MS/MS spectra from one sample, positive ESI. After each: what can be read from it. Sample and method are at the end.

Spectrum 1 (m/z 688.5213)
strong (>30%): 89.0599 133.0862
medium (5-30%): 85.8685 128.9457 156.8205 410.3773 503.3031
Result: Likely formula C34H70O12 ([M+NH4]+, ion C34H74NO12+). Class: Organooxygen compounds. Estimated probability 0.85.
Annotated peaks: 133.0862 C6H13O3+; 89.0599 C4H9O2+
Chance of each structure for C34H70O12 [M+NH4]+: CCCCCCCCCCCCOCCOCCOCCOCCOCCOCCOCCOCCOCCOCCOCCO (0.36); CCCCCCCCCCC(C)OCCOCCOCCOCCOCCOCCOCCOCCOCCOCCOCCO (in silico) (0.04); something else (0.60)

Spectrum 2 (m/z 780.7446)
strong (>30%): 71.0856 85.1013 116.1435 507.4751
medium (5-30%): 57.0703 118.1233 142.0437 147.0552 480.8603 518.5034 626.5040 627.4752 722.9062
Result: Tentative composition C49H98NO5+. Estimated probability 0.80.
Annotated peaks: 507.4751 C33H63O3+; 85.1013 C6H13+; 71.0856 C5H11+; 57.0703 C4H9+

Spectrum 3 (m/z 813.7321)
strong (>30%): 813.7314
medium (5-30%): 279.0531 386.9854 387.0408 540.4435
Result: Tentative composition C51H98NaO5+. This ion alone may not settle the call.

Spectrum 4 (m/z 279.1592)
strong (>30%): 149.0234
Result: Likely formula C16H22O4 ([M+H]+, ion C16H23O4+). Class: Benzene and substituted derivatives. Estimated probability 0.77.
Annotated peaks: 149.0234 C8H5O3+ (C8H18O lost)
Chance of each structure for C16H22O4 [M+H]+: Dibutyl phthalate, CCCCOC(=O)c1ccccc1C(=O)OCCCC (0.47); Octyl hydrogen phthalate, CCCCCCCCOC(=O)c1ccccc1C(=O)O (0.11); Diisobutyl phthalate, CC(C)COC(=O)c1ccccc1C(=O)OCC(C)C (0.06); Butyl isobutyl phthalate, CCCCOC(=O)c1ccccc1C(=O)OCC(C)C (0.04); something else (0.32)

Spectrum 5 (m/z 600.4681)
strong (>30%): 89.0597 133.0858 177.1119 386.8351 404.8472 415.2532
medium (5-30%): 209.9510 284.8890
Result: [M+NH4]+ of C30H62O10; probably Polidocanol, CCCCCCCCCCCCOCCOCCOCCOCCOCCOCCOCCOCCOCCO or a near isomer. Class: Organooxygen compounds. Estimated probability 0.88.
Annotated peaks: 415.2532 C18H39O10+ (C12H27N lost); 177.1119 C8H17O4+; 133.0858 C6H13O3+; 89.0597 C4H9O2+
Chance of each structure for C30H62O10 [M+NH4]+: Polidocanol, CCCCCCCCCCCCOCCOCCOCCOCCOCCOCCOCCOCCOCCO (0.88); something else (0.12)

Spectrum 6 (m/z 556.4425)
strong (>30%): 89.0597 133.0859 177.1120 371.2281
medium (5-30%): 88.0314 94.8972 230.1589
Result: [M+NH4]+ of C28H58O9; probably Octaethylene glycol monododecyl ether, CCCCCCCCCCCCOCCOCCOCCOCCOCCOCCOCCOCCO or a near isomer. Class: Organooxygen compounds. Estimated probability 0.75.
Annotated peaks: 371.2281 C16H35O9+ (C12H27N lost); 177.1120 C8H17O4+; 133.0859 C6H13O3+; 89.0597 C4H9O2+
Chance of each structure for C28H58O9 [M+NH4]+: Octaethylene glycol monododecyl ether, CCCCCCCCCCCCOCCOCCOCCOCCOCCOCCOCCOCCO (0.75); something else (0.25)

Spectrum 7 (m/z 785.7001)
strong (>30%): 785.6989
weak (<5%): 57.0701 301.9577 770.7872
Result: Tentative composition C49H94NaO5+. This ion alone may not settle the call.

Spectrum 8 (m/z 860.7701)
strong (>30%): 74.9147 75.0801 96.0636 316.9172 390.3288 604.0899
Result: Tentative composition C54H102NO6+. Much of the strong signal is not assigned to this ion.

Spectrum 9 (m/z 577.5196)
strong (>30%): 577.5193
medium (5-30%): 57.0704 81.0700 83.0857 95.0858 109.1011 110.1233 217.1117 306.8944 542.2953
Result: Tentative composition C37H69O4+. Estimated probability 0.84.
Annotated peaks: 577.5193 C37H69O4+ precursor; 109.1011 C8H13+; 95.0858 C7H11+; 83.0857 C6H11+; 81.0700 C6H9+; 57.0704 C4H9+

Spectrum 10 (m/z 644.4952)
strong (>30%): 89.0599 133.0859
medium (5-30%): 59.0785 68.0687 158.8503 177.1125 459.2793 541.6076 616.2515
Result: Likely formula C32H66O11 ([M+NH4]+, ion C32H70NO11+). Class: Organooxygen compounds. Estimated probability 0.87.
Annotated peaks: 459.2793 C20H43O11+ (C12H27N lost); 177.1125 C8H17O4+; 133.0859 C6H13O3+; 89.0599 C4H9O2+
Chance of each structure for C32H66O11 [M+NH4]+: CCCCCCCCCCCCOCCOCCOCCOCCOCCOCCOCCOCCOCCOCCO (0.37); CC(C)CC(C)CC(CC(C)C)OCCOCCOCCOCCOCCOCCOCCOCCOCCOCCO (0.06); CCCCCCCCCCC(C)OCCOCCOCCOCCOCCOCCOCCOCCOCCOCCO (in silico) (0.04); something else (0.53)

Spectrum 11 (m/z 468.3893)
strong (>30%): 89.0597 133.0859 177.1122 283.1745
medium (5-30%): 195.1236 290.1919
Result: Likely formula C24H50O7 ([M+NH4]+, ion C24H54NO7+). Class: Organooxygen compounds. Estimated probability 0.84.
Annotated peaks: 283.1745 C12H27O7+ (C12H27N lost); 195.1236 C8H19O5+
Chance of each structure for C24H50O7 [M+NH4]+: Hexaethylene glycol monododecyl ether, CCCCCCCCCCCCOCCOCCOCCOCCOCCOCCO (0.38); CCCCCCCCCCC(C)OCCOCCOCCOCCOCCOCCO (in silico) (0.05); something else (0.57)

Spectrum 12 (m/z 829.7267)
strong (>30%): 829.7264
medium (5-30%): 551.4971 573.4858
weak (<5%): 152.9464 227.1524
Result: Tentative composition C53H97O6+.
Annotated peaks: 829.7264 C53H97O6+ precursor; 573.4858 C37H65O4+

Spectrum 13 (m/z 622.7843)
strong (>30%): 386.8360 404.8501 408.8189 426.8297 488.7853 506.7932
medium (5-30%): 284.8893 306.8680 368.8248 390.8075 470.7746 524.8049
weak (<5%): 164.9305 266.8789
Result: Reads as inorganic or metal-containing ion. Estimated probability 0.80.

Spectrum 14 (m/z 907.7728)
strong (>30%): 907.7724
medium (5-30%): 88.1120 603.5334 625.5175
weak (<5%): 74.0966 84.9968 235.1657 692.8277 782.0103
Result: By mass alone: 88.1120 C5H14N+, 74.0966 C4H12N+. No formula scored well. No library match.

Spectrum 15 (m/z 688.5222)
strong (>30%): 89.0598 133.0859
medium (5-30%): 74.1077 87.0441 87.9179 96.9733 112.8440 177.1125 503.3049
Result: Likely formula C34H70O12 ([M+NH4]+, ion C34H74NO12+). Estimated probability 0.86.
Annotated peaks: 503.3049 C22H47O12+ (C12H27N lost); 177.1125 C8H17O4+; 133.0859 C6H13O3+; 89.0598 C4H9O2+; 87.0441 C4H7O2+
Chance of each structure for C34H70O12 [M+NH4]+: CCCCCCCCCCCCOCCOCCOCCOCCOCCOCCOCCOCCOCCOCCOCCO (0.36); CCCCCCCCCCC(C)OCCOCCOCCOCCOCCOCCOCCOCCOCCOCCOCCO (in silico) (0.04); something else (0.60)

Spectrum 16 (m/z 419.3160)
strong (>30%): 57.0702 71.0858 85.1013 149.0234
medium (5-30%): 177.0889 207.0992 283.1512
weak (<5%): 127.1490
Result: Tentative formulas, best first: C26H43O4+ (75% of fragment height). The first would be C26H42O4 as [M+H]+. Assuming C26H43O4+: main product ions: 149.0234 C8H5O3+, 127.1490 C9H19+, 85.1013 C6H13+, 71.0858 C5H11+, 57.0702 C4H9+. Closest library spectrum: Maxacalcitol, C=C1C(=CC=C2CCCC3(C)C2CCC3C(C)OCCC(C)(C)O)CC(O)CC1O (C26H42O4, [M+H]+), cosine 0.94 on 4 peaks; too weak to name it. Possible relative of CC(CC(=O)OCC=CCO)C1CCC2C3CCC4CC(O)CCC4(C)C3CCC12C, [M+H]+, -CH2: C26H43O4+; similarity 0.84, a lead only.

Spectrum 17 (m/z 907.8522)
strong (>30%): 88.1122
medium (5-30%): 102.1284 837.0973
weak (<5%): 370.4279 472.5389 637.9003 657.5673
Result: Tentative composition C57H112NO6+. What was isolated is the M+1 isotope of that ion. Estimated probability 0.86.

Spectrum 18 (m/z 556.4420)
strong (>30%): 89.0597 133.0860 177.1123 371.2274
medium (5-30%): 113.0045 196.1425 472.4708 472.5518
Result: [M+NH4]+ of C28H58O9; probably Octaethylene glycol monododecyl ether, CCCCCCCCCCCCOCCOCCOCCOCCOCCOCCOCCOCCO or a near isomer. Class: Organooxygen compounds. Estimated probability 0.75.
Annotated peaks: 371.2274 C16H35O9+ (C12H27N lost); 177.1123 C8H17O4+; 133.0860 C6H13O3+; 89.0597 C4H9O2+
Chance of each structure for C28H58O9 [M+NH4]+: Octaethylene glycol monododecyl ether, CCCCCCCCCCCCOCCOCCOCCOCCOCCOCCOCCOCCO (0.75); something else (0.25)

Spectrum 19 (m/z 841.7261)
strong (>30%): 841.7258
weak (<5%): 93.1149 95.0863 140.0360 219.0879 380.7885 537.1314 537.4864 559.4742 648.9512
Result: Tentative composition C52H98NaO6+.

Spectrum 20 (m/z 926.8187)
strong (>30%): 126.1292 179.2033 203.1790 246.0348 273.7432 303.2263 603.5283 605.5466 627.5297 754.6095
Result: Ion formula C59H108NO6+; adduct and structure open.

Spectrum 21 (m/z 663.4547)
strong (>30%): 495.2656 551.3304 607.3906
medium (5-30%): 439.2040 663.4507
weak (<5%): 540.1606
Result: [M+H]+ of C42H63O4P, probably Tris(2,4-di-tert-butylphenyl)phosphate, CC(C)(C)c1ccc(OP(=O)(Oc2ccc(C(C)(C)C)cc2C(C)(C)C)Oc2ccc(C(C)(C)C)cc2C(C)(C)C)c(C(C)(C)C)c1. Class: Organic phosphoric acids and derivatives. Estimated probability 0.80.
Annotated peaks: 663.4507 C42H64O4P+ precursor; 607.3906 C38H56O4P+ (C4H8 lost); 551.3304 C34H48O4P+ (C8H16 lost); 495.2656 C30H40O4P+ (C12H24 lost); 439.2040 C26H32O4P+
Chance of each structure for C42H63O4P [M+H]+: Tris(2,4-di-tert-butylphenyl)phosphate, CC(C)(C)c1ccc(OP(=O)(Oc2ccc(C(C)(C)C)cc2C(C)(C)C)Oc2ccc(C(C)(C)C)cc2C(C)(C)C)c(C(C)(C)C)c1 (0.80); tris(3,5-ditert-butylphenyl) phosphate, CC(C)(C)c1cc(OP(=O)(Oc2cc(C(C)(C)C)cc(C(C)(C)C)c2)Oc2cc(C(C)(C)C)cc(C(C)(C)C)c2)cc(C(C)(C)C)c1 (0.04); something else (0.16)

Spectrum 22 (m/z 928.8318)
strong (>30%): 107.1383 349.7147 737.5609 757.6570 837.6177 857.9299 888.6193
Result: Tentative composition C59H110NO6+. Much of the strong signal is not assigned to this ion.

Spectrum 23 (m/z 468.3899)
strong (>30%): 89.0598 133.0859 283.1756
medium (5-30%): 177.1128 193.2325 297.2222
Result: Likely formula C24H50O7 ([M+NH4]+, ion C24H54NO7+). Estimated probability 0.89.
Annotated peaks: 283.1756 C12H27O7+ (C12H27N lost)
Chance of each structure for C24H50O7 [M+NH4]+: Hexaethylene glycol monododecyl ether, CCCCCCCCCCCCOCCOCCOCCOCCOCCOCCO (0.15); CCCCCCCCCCC(C)OCCOCCOCCOCCOCCOCCO (in silico) (0.05); CCCCCCCC(CCCC)OCCOCCOCCOCCOCCOCCO (0.04); something else (0.76)

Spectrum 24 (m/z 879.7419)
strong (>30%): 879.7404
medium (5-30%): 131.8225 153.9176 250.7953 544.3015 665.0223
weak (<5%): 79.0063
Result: Ion formula C55H100NaO6+; adduct and structure open. This scan alone may not settle the call.

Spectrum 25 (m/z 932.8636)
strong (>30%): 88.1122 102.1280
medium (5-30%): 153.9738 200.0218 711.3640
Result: Tentative composition C59H114NO6+. Class: Glycerolipids. Estimated probability 0.87.

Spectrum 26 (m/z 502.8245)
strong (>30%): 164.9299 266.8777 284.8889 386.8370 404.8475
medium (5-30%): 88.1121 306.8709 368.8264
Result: Reads as inorganic or metal-containing ion. Estimated probability 0.80.

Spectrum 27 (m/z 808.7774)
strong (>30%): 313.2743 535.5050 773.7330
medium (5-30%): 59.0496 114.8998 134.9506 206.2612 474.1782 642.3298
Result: Likely formula C51H98O5 ([M+NH4]+, ion C51H102NO5+).

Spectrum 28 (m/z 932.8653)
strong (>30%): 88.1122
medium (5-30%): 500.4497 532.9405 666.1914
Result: Tentative composition C59H114NO6+. Class: Glycerolipids. Estimated probability 0.88.

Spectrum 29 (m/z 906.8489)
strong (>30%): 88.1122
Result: Tentative composition C57H112NO6+. Estimated probability 0.88.

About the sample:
Species: Homo sapiens
Acquired on: Thermo Q Exactive Orbitrap
Preparation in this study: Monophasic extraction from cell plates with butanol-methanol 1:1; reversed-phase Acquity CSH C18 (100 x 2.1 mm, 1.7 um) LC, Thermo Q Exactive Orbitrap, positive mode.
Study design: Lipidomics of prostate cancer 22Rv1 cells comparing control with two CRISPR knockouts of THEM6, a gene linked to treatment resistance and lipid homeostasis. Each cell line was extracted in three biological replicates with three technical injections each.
Material: prostate cancer cells
Extract: butanol-methanol 1:1
Genotype: THEM6 knockout 1 (CRISPR)
Strain: 22Rv1
Dataset: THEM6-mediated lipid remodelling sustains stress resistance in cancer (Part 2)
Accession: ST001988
